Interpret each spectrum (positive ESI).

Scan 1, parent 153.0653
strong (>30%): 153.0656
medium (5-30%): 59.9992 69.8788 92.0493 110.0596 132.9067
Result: C7H9N2O2+; most likely C7H8N2O2 as [M+H]+. No structure assigned. tR 4.9 min.
Structure candidates for C7H8N2O2 [M+H]+, most likely first: N1-Methyl-2-pyridone-5-carboxamide, Cn1cc(C(N)=O)ccc1=O (0.38) | 6-[(E)-prop-1-enyl]-1H-pyrimidine-2,4-dione, CC=Cc1cc(=O)[nH]c(=O)[nH]1 (0.05) | 1H-azepin-2-yl carbamate, NC(=O)OC1=CC=CC=CN1 (0.04) | something else (0.53)
Assigned peaks: m/z 153.0656 precursor | m/z 110.0596 C6H8NO+ loss of HNCO | m/z 92.0493 C6H6N+ loss of CH3NO2

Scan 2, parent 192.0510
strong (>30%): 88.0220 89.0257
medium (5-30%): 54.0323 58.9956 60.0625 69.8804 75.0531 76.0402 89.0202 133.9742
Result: C6H11N2O3S+; most likely C6H10N2O3S as [M+H]+. No structure assigned. Class: Carboxylic acids and derivatives. What was isolated is the M+1 isotope of that ion. tR 5.8 min.

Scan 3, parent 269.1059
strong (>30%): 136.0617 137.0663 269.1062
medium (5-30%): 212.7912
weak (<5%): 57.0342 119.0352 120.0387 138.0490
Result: Tentative composition C10H14N5O4+. What was isolated is the M+1 isotope of that ion. tR 5.9 min.

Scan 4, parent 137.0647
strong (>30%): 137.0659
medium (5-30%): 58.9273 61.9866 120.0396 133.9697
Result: Tentative composition C5H6N5+. What was isolated is the M+1 isotope of that ion. tR 5.9 min.

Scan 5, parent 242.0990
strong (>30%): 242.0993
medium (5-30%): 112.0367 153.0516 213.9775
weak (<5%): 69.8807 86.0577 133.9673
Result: Tentative composition C9H17NNaO5+. tR 6.4 min.

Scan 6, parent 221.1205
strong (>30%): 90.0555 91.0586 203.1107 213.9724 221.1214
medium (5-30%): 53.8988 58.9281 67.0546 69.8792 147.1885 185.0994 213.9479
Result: Composition C9H18NO5+; not identified further. What was isolated is the M+1 isotope of that ion. tR 6.4 min.

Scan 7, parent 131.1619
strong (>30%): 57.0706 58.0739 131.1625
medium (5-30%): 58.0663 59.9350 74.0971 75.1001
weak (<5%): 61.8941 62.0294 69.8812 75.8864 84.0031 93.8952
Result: Composition C8H20N+; not identified further. What was isolated is the M+1 isotope of that ion. tR 6.5 min.

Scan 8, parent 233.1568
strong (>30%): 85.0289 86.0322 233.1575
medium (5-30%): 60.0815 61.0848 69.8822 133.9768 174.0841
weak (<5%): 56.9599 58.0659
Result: Composition C11H22NO4+; not identified further. Class: Fatty Acyls. What was isolated is the M+1 isotope of that ion. tR 7.0 min.

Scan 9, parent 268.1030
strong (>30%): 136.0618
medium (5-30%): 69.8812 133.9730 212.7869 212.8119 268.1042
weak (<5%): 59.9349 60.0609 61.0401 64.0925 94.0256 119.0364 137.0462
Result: [M+H]+ of C10H13N5O4; a weak lead is Adenosine, Nc1ncnc2c1ncn2C1OC(CO)C(O)C1O or something close to it. Class: Purine nucleosides. tR 7.1 min.
Structure candidates for C10H13N5O4 [M+H]+, most likely first: Adenosine, Nc1ncnc2c1ncn2C1OC(CO)C(O)C1O (0.26) | 2-(6-aminopurin-9-yl)-5-methoxyoxolane-3,4-diol, COC1OC(n2cnc3c(N)ncnc32)C(O)C1O (0.09) | 2-(hydroxymethyl)-5-(2-imino-1H-purin-9-yl)oxolane-3,4-diol, N=c1nc2c(c[nH]1)ncn2C1OC(CO)C(O)C1O (0.03) | something else (0.62)
Assigned peaks: m/z 268.1042 precursor | m/z 137.0462 C5H5N4O+ loss of C5H9NO3 | m/z 136.0618 C5H6N5+ loss of C5H8O4

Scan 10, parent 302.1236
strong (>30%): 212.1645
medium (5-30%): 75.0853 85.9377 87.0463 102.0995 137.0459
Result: Tentative formulas, best first: C14H24NO2S2+ (score 0.18, explains 50%). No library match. tR 7.2 min.

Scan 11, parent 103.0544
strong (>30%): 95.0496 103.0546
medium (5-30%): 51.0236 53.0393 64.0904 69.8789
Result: Composition C8H7+; not identified further. Possibly formed in the source. tR 7.3 min.

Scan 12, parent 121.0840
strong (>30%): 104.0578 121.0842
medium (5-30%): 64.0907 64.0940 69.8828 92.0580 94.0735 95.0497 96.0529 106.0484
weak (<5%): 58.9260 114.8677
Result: Tentative composition C8H10N+. What was isolated is the M+1 isotope of that ion. tR 7.3 min.

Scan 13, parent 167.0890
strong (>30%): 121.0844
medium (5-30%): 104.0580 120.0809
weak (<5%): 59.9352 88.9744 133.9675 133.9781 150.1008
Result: Composition C9H12NO2+; not identified further. What was isolated is the M+1 isotope of that ion. tR 7.3 min.

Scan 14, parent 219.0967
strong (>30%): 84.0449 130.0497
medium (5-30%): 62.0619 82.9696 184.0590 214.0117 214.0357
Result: C8H15N2O5+; most likely C8H14N2O5 as [M+H]+. No structure assigned. Class: Carboxylic acids and derivatives. A better scan would help confirm this. tR 7.5 min.
Structure candidates for C8H14N2O5 [M+H]+, most likely first: N-lactoylglutamine, CC(O)C(=O)NC(CCC(N)=O)C(=O)O (0.45) | something else (0.55)
Assigned peaks: m/z 130.0497 C5H8NO3+ loss of C3H7NO2 | m/z 84.0449 C4H6NO+ loss of C4H9NO4

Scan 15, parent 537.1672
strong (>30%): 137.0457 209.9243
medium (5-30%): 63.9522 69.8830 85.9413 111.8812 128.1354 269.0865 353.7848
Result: Composition C20H25N8O10+; not identified further. A better scan would help confirm this. tR 7.7 min.
Structure candidates for C10H12N4O5 [2M+H]+, most likely first: Inosine, O=c1nc[nH]c2c1ncn2C1OC(CO)C(O)C1O (0.30) | 2-(hydroxymethyl)-5-(7H-purin-6-yloxy)oxolane-3,4-diol, OCC1OC(Oc2ncnc3nc[nH]c23)C(O)C1O (0.03) | something else (0.67)
Assigned peaks: m/z 269.0865 C9H17O9+ | m/z 137.0457 C5H5N4O+

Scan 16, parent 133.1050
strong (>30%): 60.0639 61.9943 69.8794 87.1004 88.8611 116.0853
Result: Tentative composition C6H14NO2+. What was isolated is the M+1 isotope of that ion. tR 8.0 min.

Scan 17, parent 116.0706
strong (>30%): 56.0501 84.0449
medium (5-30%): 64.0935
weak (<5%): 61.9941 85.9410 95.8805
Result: Tentative composition C5H10NO2+. Possibly formed in the source. tR 8.3 min.
Assigned peaks: m/z 84.0449 C4H6NO+ loss of CH4O | m/z 56.0501 C3H6N+ loss of C2H4O2

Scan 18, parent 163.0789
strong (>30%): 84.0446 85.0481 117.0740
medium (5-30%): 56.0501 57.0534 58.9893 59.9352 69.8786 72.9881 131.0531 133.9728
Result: Composition C6H12NO4+; not identified further. What was isolated is the M+1 isotope of that ion. tR 8.4 min.

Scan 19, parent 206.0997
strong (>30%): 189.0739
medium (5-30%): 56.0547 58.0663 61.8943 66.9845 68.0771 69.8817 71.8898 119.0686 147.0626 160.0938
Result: Composition C11H13N2O2+; not identified further. What was isolated is the M+1 isotope of that ion. tR 8.4 min.

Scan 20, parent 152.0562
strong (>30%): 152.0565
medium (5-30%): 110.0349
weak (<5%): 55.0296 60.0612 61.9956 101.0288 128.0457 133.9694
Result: Tentative composition C5H6N5O+. tR 8.4 min.

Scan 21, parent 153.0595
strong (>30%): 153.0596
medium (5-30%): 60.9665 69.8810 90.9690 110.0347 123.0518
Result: Tentative composition C5H6N5O+. What was isolated is the M+1 isotope of that ion. tR 8.5 min.

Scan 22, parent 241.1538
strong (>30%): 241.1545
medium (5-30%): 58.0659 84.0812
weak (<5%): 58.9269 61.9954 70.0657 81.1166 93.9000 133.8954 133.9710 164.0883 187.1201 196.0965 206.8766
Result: Tentative composition C12H21N2O3+. tR 8.9 min.
Assigned peaks: m/z 241.1545 precursor | m/z 196.0965 C10H14NO3+ loss of C2H7N | m/z 84.0812 C5H10N+ loss of C7H11NO3 | m/z 70.0657 C4H8N+ loss of C8H13NO3 | m/z 58.0659 C3H8N+ loss of C9H13NO3

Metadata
Sample origin: Mus musculus
Mass spectrometer: Thermo Q Exactive Orbitrap
Study design: Mouse pups with oxygen-induced retinopathy were given L-serine or vehicle by intraperitoneal injection from postnatal day 12 to 16. Retinas were collected at postnatal day 17 for metabolomics to test how serine supplementation changes retinal metabolism.
Strain: C57BL/6J
Time: postnatal day 17
Health: oxygen-induced retinopathy
Material: retina
Treatment: vehicle (PBS)
Title: Exogenous L-serine supply protects against retinopathy of prematurity in a murine model
